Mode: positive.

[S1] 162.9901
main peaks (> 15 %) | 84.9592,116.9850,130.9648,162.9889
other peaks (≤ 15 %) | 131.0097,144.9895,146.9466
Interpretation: Reads as inorganic or metal-containing ion. Elutes at 516 s.

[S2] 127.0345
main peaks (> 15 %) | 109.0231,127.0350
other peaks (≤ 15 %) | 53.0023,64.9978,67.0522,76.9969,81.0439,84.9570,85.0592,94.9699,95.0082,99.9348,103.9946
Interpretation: Reads as magnesium adduct ion (MgC3H7N2O2+). A better scan would help confirm this. Elutes at 544 s.

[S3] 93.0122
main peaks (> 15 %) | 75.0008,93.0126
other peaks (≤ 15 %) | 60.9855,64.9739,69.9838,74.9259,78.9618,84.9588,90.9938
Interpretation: Reads as inorganic or metal-containing ion. A better scan would help confirm this. Elutes at 528 s.

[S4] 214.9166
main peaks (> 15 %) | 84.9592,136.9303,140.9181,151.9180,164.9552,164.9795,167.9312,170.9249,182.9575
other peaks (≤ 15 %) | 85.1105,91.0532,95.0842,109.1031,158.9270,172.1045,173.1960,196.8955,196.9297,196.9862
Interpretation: Reads as inorganic or metal-containing ion. Elutes at 538 s.

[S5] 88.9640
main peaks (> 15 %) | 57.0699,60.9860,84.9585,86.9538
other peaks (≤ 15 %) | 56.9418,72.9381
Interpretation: Reads as inorganic or metal-containing ion. Elutes at 553 s.

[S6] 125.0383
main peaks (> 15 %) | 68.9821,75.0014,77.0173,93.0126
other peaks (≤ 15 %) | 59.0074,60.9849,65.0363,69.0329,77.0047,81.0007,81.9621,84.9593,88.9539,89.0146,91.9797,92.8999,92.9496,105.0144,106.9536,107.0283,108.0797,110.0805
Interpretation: Reads as aluminium adduct ion (AlC2H10O4+). Elutes at 551 s.

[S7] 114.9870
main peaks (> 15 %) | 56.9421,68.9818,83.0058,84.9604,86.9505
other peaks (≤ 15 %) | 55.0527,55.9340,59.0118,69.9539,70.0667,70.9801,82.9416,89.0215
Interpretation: Reads as inorganic or metal-containing ion. A better scan would help confirm this. Elutes at 551 s.

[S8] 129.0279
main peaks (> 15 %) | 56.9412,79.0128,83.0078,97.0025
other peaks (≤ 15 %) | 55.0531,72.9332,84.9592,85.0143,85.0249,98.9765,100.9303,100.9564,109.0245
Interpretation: Reads as inorganic or metal-containing ion. A better scan would help confirm this. Elutes at 525 s.

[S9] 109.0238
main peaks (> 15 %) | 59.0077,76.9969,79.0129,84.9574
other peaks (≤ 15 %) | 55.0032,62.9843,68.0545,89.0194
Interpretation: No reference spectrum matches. No formula scored well. Losses from the precursor: CH2O to 79.0129, CH4O to 76.9969. Elutes at 522 s.

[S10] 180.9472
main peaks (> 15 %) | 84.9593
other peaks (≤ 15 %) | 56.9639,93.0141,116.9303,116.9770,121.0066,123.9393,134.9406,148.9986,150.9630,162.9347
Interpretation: Reads as inorganic or metal-containing ion. Elutes at 523 s.

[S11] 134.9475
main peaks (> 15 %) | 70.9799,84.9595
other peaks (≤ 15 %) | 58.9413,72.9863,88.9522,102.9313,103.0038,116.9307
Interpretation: Reads as inorganic or metal-containing ion. Elutes at 533 s.

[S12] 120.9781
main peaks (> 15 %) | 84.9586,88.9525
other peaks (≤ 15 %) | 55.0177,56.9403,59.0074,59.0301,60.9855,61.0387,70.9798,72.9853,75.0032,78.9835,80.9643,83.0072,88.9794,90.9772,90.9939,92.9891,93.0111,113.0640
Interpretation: Reads as inorganic or metal-containing ion. A better scan would help confirm this. Elutes at 552 s.

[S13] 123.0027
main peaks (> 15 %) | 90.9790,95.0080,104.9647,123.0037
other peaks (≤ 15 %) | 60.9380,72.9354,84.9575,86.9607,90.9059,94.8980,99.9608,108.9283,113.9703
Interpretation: Reads as inorganic or metal-containing ion. A better scan would help confirm this. Elutes at 524 s.

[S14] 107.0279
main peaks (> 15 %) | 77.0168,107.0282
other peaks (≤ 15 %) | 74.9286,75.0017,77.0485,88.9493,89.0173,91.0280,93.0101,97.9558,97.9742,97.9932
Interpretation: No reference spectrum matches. No formula scored well. Losses from the precursor: H2O to 89.0173, CH2O to 77.0168, CH4O to 75.0017. Elutes at 519 s.

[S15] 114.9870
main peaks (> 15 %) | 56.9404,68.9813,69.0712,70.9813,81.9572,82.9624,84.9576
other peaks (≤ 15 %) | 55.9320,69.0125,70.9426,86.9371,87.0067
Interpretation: Reads as inorganic or metal-containing ion. Elutes at 520 s.

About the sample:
MS platform: 6545 Q-TOF LC/MS
Run type: blank
Title: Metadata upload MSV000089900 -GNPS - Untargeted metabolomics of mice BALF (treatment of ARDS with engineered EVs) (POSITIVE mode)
